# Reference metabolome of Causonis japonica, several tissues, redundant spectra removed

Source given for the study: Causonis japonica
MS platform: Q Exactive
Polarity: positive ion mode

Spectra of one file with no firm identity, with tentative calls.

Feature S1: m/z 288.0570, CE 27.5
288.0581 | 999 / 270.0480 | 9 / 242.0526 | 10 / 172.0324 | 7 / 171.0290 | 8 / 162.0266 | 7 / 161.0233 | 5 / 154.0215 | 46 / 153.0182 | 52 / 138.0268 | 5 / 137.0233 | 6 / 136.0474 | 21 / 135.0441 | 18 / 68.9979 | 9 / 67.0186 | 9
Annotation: Losses from the precursor: H2O to 270.0480, CH2O2 to 242.0526. By mass alone: 67.0186 C4H3O+.

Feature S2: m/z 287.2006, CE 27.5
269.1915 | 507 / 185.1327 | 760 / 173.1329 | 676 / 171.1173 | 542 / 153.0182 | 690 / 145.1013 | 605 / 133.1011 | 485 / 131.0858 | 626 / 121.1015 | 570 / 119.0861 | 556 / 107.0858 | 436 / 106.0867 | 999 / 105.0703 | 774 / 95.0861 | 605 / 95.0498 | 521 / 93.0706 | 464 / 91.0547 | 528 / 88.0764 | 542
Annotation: Losses from the precursor: H2O to 269.1915. By mass alone: 173.1329 C13H17+, 171.1173 C13H15+, 145.1013 C11H13+, 133.1011 C10H13+, 131.0858 C10H11+, 121.1015 C9H13+, 119.0861 C9H11+, 107.0858 C8H11+, 105.0703 C8H9+, 95.0861 C7H11+, 95.0498 C6H7O+, 93.0706 C7H9+, 91.0547 C7H7+. Possible markers: 91.0547 (benzyl or tropylium).

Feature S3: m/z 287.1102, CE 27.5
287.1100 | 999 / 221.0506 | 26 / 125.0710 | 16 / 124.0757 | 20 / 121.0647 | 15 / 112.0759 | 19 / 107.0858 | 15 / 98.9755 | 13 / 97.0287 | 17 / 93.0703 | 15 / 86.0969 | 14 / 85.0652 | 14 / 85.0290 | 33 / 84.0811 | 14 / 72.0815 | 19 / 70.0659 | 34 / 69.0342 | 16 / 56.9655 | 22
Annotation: By mass alone: 125.0710 C6H9N2O+, 124.0757 C7H10NO+, 112.0759 C6H10NO+, 107.0858 C8H11+, 97.0287 C5H5O2+, 93.0703 C7H9+, 86.0969 C5H12N+, 85.0652 C5H9O+, 85.0290 C4H5O2+, 84.0811 C5H10N+, 72.0815 C4H10N+, 70.0659 C4H8N+, 69.0342 C4H5O+. Possible markers: 86.0969 (leucine or isoleucine immonium), 84.0811 (lysine or pipecolate immonium), 70.0659 (proline immonium).

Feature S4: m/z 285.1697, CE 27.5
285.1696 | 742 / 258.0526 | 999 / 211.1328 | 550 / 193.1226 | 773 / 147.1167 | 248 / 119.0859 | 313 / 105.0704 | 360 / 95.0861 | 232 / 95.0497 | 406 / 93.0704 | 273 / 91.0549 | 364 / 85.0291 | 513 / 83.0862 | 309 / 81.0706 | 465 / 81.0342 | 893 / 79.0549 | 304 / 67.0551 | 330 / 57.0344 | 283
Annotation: Ion C15H25O5+, likely [M+H]+ of C15H24O5; structure open. Class: Fatty Acyls.
Candidates for C15H24O5 [M+H]+, with the chance of each: 11% O=C(CCCCCCCc1ccco1)OCC(O)CO (in silico) | 10% CCC=CCC1C(=O)CCC1CC(=O)OCC(O)CO | 79% none of these
Peaks: m/z 57.0344 C3H5O+ | m/z 67.0551 C5H7+ | m/z 79.0549 C6H7+ | m/z 81.0342 C5H5O+ | m/z 81.0706 C6H9+ | m/z 83.0862 C6H11+ | m/z 85.0291 C4H5O2+ | m/z 91.0549 C7H7+ (loss of C8H18O5) | m/z 93.0704 C7H9+ (loss of C8H16O5) | m/z 95.0497 C6H7O+ (loss of C9H18O4) | m/z 95.0861 C7H11+ (loss of C8H14O5) | m/z 105.0704 C8H9+ (loss of C7H16O5) | m/z 119.0859 C9H11+ (loss of C6H14O5) | m/z 147.1167 C11H15+ (loss of C4H10O5) | m/z 193.1226 C12H17O2+ (loss of C3H8O3) | m/z 211.1328 C12H19O3+ (loss of C3H6O2) | m/z 285.1696 C15H25O5+ precursor

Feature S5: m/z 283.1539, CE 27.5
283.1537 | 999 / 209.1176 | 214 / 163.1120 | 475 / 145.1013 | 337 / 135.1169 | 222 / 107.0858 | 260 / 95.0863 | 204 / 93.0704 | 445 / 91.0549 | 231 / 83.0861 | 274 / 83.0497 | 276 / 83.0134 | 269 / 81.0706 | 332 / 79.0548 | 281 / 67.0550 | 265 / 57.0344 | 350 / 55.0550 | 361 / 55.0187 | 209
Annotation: Ion C15H23O5+, likely [M+H]+ of C15H22O5; structure open.
Peaks: m/z 55.0187 C3H3O+ | m/z 55.0550 C4H7+ | m/z 57.0344 C3H5O+ | m/z 67.0550 C5H7+ | m/z 79.0548 C6H7+ | m/z 81.0706 C6H9+ | m/z 83.0134 C4H3O2+ | m/z 83.0497 C5H7O+ | m/z 83.0861 C6H11+ | m/z 91.0549 C7H7+ (loss of C8H16O5) | m/z 93.0704 C7H9+ (loss of C8H14O5) | m/z 95.0863 C7H11+ (loss of C8H12O5) | m/z 107.0858 C8H11+ (loss of C7H12O5) | m/z 135.1169 C10H15+ (loss of C5H8O5) | m/z 145.1013 C11H13+ (loss of C4H10O5) | m/z 163.1120 C11H15O+ (loss of C4H8O4) | m/z 209.1176 C12H17O3+ (loss of C3H6O2) | m/z 283.1537 C15H23O5+ precursor

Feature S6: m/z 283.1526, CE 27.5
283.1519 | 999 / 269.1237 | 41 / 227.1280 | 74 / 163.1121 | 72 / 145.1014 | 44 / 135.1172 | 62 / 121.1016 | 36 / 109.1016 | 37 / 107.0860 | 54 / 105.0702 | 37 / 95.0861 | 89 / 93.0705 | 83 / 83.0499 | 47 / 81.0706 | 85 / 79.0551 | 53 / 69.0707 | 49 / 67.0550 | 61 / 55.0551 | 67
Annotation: By mass alone: 163.1121 C11H15O+, 145.1014 C11H13+, 135.1172 C10H15+, 121.1016 C9H13+, 109.1016 C8H13+, 107.0860 C8H11+, 105.0702 C8H9+, 95.0861 C7H11+, 93.0705 C7H9+, 83.0499 C5H7O+, 81.0706 C6H9+, 79.0551 C6H7+, 69.0707 C5H9+, 67.0550 C5H7+. Ranked ion formulas (unconfirmed): C13H24NaO5+ 0.09.

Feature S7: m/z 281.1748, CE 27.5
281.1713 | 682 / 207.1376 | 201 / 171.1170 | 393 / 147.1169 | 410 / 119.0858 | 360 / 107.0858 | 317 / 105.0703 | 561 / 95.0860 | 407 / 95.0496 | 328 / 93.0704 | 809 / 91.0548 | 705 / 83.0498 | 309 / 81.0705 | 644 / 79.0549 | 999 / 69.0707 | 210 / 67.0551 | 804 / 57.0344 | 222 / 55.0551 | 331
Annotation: By mass alone: 147.1169 C11H15+, 119.0858 C9H11+, 107.0858 C8H11+, 105.0703 C8H9+, 95.0860 C7H11+, 95.0496 C6H7O+, 93.0704 C7H9+, 91.0548 C7H7+, 83.0498 C5H7O+, 81.0705 C6H9+, 79.0549 C6H7+. Possible markers: 91.0548 (benzyl or tropylium).

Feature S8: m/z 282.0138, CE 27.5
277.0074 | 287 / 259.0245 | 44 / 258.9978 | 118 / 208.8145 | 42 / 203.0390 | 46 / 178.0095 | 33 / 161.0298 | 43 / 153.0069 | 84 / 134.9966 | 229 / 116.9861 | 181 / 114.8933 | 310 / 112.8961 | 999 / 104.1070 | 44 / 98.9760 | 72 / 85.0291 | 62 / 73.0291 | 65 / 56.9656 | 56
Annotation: By mass alone: 73.0291 C3H5O2+.

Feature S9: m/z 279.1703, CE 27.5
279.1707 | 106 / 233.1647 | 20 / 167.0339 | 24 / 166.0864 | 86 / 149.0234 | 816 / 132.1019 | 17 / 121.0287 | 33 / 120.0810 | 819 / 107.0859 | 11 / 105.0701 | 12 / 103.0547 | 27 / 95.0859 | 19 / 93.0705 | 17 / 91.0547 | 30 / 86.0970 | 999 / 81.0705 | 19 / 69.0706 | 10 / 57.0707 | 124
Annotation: Tentatively H-Ile-Phe, CCC(C)C(N)C(=O)NC(Cc1ccccc1)C(=O)O or a related isomer (C15H22N2O3, [M+H]+). Class: Carboxylic acids and derivatives.
Candidates for C15H22N2O3 [M+H]+, with the chance of each: 12% H-Leu-Phe-OH, CC(C)CC(N)C(=O)NC(Cc1ccccc1)C(=O)O | 6% H-Phe-Leu-OH, CC(C)CC(NC(=O)C(N)Cc1ccccc1)C(=O)O | 5% H-Ile-Phe, CCC(C)C(N)C(=O)NC(Cc1ccccc1)C(=O)O | 3% Phenylalanylisoleucine, CCC(C)C(NC(=O)C(N)Cc1ccccc1)C(=O)O | 74% none of these
Peaks: m/z 57.0707 C4H9+ | m/z 86.0970 C5H12N+ (loss of C10H11NO3) | m/z 120.0810 C8H10N+ (loss of C7H13NO3) | m/z 149.0234 C8H5O3+ (loss of C7H18N2) | m/z 166.0864 C9H12NO2+ (loss of C6H11NO) | m/z 279.1707 C15H23N2O3+ precursor

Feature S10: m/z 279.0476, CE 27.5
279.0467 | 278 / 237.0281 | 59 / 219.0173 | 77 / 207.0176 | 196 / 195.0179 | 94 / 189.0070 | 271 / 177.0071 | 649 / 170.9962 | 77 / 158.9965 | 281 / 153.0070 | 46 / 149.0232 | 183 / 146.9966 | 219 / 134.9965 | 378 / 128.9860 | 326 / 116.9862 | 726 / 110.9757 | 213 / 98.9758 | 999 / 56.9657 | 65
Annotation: Probably not a sample metabolite as such: calcium adduct ion, CaC5H16N2O7Na+.

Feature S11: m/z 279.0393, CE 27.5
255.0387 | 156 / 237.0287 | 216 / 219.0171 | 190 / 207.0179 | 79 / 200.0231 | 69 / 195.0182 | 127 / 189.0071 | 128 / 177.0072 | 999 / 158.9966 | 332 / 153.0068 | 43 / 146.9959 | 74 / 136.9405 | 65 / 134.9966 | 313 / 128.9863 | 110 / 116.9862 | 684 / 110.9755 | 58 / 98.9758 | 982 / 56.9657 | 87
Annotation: Probably not a sample metabolite as such: calcium adduct ion, CaC8H15O8+.

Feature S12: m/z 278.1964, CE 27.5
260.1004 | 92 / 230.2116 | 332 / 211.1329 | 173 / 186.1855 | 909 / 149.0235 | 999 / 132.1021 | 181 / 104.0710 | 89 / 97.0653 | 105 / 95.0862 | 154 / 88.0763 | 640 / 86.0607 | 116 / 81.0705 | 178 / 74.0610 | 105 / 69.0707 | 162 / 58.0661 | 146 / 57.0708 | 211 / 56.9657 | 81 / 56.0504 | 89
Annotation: Ion formula C13H28NO5+; adduct and structure open.
Peaks: m/z 57.0708 C4H9+ | m/z 69.0707 C5H9+ | m/z 81.0705 C6H9+ (loss of C7H19NO5) | m/z 95.0862 C7H11+ (loss of C6H17NO5) | m/z 97.0653 C6H9O+ (loss of C7H19NO4) | m/z 186.1855 C11H24NO+ (loss of C2H4O4) | m/z 211.1329 C12H19O3+ (loss of CH9NO2)

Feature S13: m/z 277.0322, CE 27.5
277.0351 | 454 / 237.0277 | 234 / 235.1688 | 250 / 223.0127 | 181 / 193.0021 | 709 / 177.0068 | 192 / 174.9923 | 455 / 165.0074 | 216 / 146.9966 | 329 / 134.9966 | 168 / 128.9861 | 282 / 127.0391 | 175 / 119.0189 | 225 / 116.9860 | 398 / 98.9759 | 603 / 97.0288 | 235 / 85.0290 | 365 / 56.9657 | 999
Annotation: By mass alone: 127.0391 C6H7O3+, 97.0288 C5H5O2+, 85.0290 C4H5O2+.

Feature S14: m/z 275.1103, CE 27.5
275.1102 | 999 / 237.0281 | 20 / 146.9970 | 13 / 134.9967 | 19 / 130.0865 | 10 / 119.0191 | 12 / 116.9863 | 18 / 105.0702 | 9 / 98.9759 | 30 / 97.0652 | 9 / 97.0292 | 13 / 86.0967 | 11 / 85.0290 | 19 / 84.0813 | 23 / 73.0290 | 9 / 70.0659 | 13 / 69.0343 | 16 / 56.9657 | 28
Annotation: By mass alone: 130.0865 C6H12NO2+, 105.0702 C8H9+, 97.0652 C6H9O+, 97.0292 C5H5O2+, 86.0967 C5H12N+, 85.0290 C4H5O2+, 84.0813 C5H10N+, 73.0290 C3H5O2+, 70.0659 C4H8N+. Possible markers: 86.0967 (leucine or isoleucine immonium), 84.0813 (lysine or pipecolate immonium), 70.0659 (proline immonium).

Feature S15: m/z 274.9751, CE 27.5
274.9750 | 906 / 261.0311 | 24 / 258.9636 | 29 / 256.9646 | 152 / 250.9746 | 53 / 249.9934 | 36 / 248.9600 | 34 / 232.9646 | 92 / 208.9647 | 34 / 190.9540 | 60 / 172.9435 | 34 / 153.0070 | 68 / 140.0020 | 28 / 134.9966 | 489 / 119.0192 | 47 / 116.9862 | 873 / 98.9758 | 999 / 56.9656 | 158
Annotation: Reads as inorganic or metal-containing ion.

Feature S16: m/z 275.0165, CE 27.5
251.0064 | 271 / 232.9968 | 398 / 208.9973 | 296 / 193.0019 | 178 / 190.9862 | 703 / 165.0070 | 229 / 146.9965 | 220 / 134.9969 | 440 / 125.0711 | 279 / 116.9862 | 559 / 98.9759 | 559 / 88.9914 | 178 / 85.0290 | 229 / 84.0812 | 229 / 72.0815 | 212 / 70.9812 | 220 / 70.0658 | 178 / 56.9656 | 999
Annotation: Probably not a sample metabolite as such: calcium adduct ion, CaC4H13NO10+.

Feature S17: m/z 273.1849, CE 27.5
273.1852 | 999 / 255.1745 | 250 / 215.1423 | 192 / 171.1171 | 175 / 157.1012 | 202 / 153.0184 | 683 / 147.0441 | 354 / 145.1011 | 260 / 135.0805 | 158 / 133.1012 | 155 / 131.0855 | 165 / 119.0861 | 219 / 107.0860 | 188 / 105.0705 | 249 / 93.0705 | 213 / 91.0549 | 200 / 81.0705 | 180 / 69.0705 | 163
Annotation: Ion formula C18H25O2+; adduct and structure open.
Peaks: m/z 69.0705 C5H9+ | m/z 81.0705 C6H9+ (loss of C12H16O2) | m/z 91.0549 C7H7+ (loss of C11H18O2) | m/z 93.0705 C7H9+ (loss of C11H16O2) | m/z 105.0705 C8H9+ (loss of C10H16O2) | m/z 107.0860 C8H11+ (loss of C10H14O2) | m/z 119.0861 C9H11+ (loss of C9H14O2) | m/z 131.0855 C10H11+ (loss of C8H14O2) | m/z 133.1012 C10H13+ (loss of C8H12O2) | m/z 135.0805 C9H11O+ (loss of C9H14O) | m/z 145.1011 C11H13+ (loss of C7H12O2) | m/z 147.0441 C9H7O2+ (loss of C9H18) | m/z 157.1012 C12H13+ (loss of C6H12O2) | m/z 171.1171 C13H15+ (loss of C5H10O2) | m/z 255.1745 C18H23O+ (loss of H2O) | m/z 273.1852 C18H25O2+ precursor

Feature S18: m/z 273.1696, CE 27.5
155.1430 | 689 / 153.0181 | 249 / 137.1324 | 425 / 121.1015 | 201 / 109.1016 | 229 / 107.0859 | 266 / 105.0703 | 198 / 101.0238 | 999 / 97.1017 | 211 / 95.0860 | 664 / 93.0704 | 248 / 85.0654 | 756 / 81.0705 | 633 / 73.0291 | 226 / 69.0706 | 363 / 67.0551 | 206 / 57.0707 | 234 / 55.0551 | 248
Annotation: Ion formula probably C14H25O5+.
Peaks: m/z 55.0551 C4H7+ | m/z 57.0707 C4H9+ | m/z 67.0551 C5H7+ | m/z 69.0706 C5H9+ | m/z 73.0291 C3H5O2+ | m/z 81.0705 C6H9+ (loss of C8H16O5) | m/z 85.0654 C5H9O+ (loss of C9H16O4) | m/z 93.0704 C7H9+ (loss of C7H16O5) | m/z 95.0860 C7H11+ (loss of C7H14O5) | m/z 97.1017 C7H13+ (loss of C7H12O5) | m/z 101.0238 C4H5O3+ (loss of C10H20O2) | m/z 105.0703 C8H9+ (loss of C6H16O5) | m/z 107.0859 C8H11+ (loss of C6H14O5) | m/z 109.1016 C8H13+ (loss of C6H12O5) | m/z 121.1015 C9H13+ (loss of C5H12O5) | m/z 137.1324 C10H17+ (loss of C4H8O5) | m/z 155.1430 C10H19O+ (loss of C4H6O4)

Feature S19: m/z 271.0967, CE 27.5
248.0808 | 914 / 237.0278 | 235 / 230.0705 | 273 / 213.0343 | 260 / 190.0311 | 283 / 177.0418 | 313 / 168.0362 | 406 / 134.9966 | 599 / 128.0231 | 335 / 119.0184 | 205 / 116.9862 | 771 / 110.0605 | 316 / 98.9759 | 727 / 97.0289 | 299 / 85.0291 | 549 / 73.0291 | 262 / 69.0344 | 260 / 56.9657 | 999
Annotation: By mass alone: 110.0605 C6H8NO+, 97.0289 C5H5O2+, 85.0291 C4H5O2+, 73.0291 C3H5O2+.

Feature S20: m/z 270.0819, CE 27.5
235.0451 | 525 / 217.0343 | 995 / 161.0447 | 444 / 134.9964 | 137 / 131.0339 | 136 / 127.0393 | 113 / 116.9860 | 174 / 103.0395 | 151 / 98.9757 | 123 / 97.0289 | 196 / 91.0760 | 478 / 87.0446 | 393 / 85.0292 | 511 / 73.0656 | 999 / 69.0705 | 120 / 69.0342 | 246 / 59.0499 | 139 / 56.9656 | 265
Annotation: Ion C8H16NO9+, likely [M+NH4]+ of C8H12O9; structure open.
Peaks: m/z 59.0499 C3H7O+ | m/z 69.0342 C4H5O+ | m/z 69.0705 C5H9+ | m/z 73.0656 C4H9O+ (loss of C4H7NO8) | m/z 85.0292 C4H5O2+ (loss of C4H11NO7) | m/z 87.0446 C4H7O2+ (loss of C4H9NO7) | m/z 91.0760 C4H11O2+ (loss of C4H5NO7) | m/z 97.0289 C5H5O2+ (loss of C3H11NO7) | m/z 103.0395 C4H7O3+ (loss of C4H9NO6) | m/z 127.0393 C6H7O3+ (loss of C2H9NO6) | m/z 131.0339 C5H7O4+ (loss of C3H9NO5) | m/z 161.0447 C6H9O5+ (loss of C2H7NO4) | m/z 217.0343 C8H9O7+ (loss of 2 H2O + NH3) | m/z 235.0451 C8H11O8+ (loss of H2O + NH3)

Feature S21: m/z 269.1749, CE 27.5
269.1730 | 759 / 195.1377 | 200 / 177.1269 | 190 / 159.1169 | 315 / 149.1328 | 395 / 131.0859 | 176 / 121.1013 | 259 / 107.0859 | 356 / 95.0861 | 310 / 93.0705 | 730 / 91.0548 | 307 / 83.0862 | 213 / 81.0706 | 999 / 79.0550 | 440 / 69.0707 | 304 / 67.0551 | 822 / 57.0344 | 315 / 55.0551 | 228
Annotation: By mass alone: 149.1328 C11H17+, 121.1013 C9H13+, 107.0859 C8H11+, 95.0861 C7H11+, 93.0705 C7H9+, 91.0548 C7H7+, 83.0862 C6H11+, 81.0706 C6H9+, 79.0550 C6H7+, 69.0707 C5H9+. Possible markers: 91.0548 (benzyl or tropylium).

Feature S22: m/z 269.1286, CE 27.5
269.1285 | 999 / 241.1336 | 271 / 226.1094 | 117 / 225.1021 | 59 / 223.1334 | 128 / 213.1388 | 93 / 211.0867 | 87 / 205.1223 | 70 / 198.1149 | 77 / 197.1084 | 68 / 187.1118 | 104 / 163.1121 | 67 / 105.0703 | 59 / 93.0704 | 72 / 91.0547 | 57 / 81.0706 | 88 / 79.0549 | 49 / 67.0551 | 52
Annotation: Ion formula probably C16H17N2O2+. The call may need more than this one scan.
Peaks: m/z 67.0551 C5H7+ | m/z 79.0549 C6H7+ (loss of C10H10N2O2) | m/z 81.0706 C6H9+ (loss of C10H8N2O2) | m/z 91.0547 C7H7+ (loss of C9H10N2O2) | m/z 93.0704 C7H9+ (loss of C9H8N2O2) | m/z 105.0703 C8H9+ (loss of C8H8N2O2) | m/z 187.1118 C13H15O+ (loss of C3H2N2O) | m/z 197.1084 C13H13N2+ (loss of C3H4O2) | m/z 198.1149 C13H14N2+• | m/z 211.0867 C13H11N2O+ (loss of C3H6O) | m/z 213.1388 C14H17N2+ (loss of C2O2) | m/z 225.1021 C14H13N2O+ (loss of C2H4O) | m/z 241.1336 C15H17N2O+ (loss of CO) | m/z 269.1285 C16H17N2O2+ precursor

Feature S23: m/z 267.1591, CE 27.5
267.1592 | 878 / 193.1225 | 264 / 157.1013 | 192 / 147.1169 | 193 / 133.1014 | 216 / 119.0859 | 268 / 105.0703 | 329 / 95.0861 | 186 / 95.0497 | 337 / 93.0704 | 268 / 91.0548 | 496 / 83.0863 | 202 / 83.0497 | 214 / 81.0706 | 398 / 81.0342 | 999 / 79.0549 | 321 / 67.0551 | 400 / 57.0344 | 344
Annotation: Ion C15H23O4+, likely [M+H]+ of C15H22O4; structure open.
Candidates for C15H22O4 [M+H]+, with the chance of each: 14% O=C(CCCCCCCc1ccco1)OCC1CO1 (in silico) | 86% none of these
Peaks: m/z 57.0344 C3H5O+ | m/z 67.0551 C5H7+ | m/z 79.0549 C6H7+ (loss of C9H16O4) | m/z 81.0342 C5H5O+ (loss of C10H18O3) | m/z 81.0706 C6H9+ (loss of C9H14O4) | m/z 83.0497 C5H7O+ (loss of C10H16O3) | m/z 83.0863 C6H11+ (loss of C9H12O4) | m/z 91.0548 C7H7+ (loss of C8H16O4) | m/z 93.0704 C7H9+ (loss of C8H14O4) | m/z 95.0497 C6H7O+ (loss of C9H16O3) | m/z 95.0861 C7H11+ (loss of C8H12O4) | m/z 105.0703 C8H9+ (loss of C7H14O4) | m/z 119.0859 C9H11+ (loss of C6H12O4) | m/z 133.1014 C10H13+ (loss of C5H10O4) | m/z 147.1169 C11H15+ (loss of C4H8O4) | m/z 157.1013 C12H13+ (loss of C3H10O4) | m/z 193.1225 C12H17O2+ (loss of C3H6O2) | m/z 267.1592 C15H23O4+ precursor

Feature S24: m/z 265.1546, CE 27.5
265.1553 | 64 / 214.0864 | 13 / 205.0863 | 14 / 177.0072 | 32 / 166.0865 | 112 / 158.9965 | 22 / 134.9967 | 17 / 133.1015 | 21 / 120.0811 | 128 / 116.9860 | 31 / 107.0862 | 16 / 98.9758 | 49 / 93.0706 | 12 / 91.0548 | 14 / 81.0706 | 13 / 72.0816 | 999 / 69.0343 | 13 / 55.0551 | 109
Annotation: [M+H]+ of C14H20N2O3; probably Valylphenylalanine, CC(C)C(N)C(=O)NC(Cc1ccccc1)C(=O)O or a near isomer. Class: Carboxylic acids and derivatives.
Candidates for C14H20N2O3 [M+H]+, with the chance of each: 75% Valylphenylalanine, CC(C)C(N)C(=O)NC(Cc1ccccc1)C(=O)O | 25% none of these
Peaks: m/z 55.0551 C4H7+ | m/z 72.0816 C4H10N+ (loss of C10H11NO3) | m/z 120.0811 C8H10N+ (loss of C6H11NO3) | m/z 166.0865 C9H12NO2+ (loss of C5H9NO) | m/z 265.1553 C14H21N2O3+ precursor

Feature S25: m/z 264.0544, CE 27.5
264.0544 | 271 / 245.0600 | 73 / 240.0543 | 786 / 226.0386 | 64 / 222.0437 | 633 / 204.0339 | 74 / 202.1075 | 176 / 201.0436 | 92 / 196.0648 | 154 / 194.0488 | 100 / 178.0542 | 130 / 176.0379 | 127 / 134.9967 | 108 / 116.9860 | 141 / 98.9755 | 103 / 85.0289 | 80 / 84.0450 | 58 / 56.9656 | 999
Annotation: Probably not a sample metabolite as such: calcium adduct ion, CaC11H14NO4+.
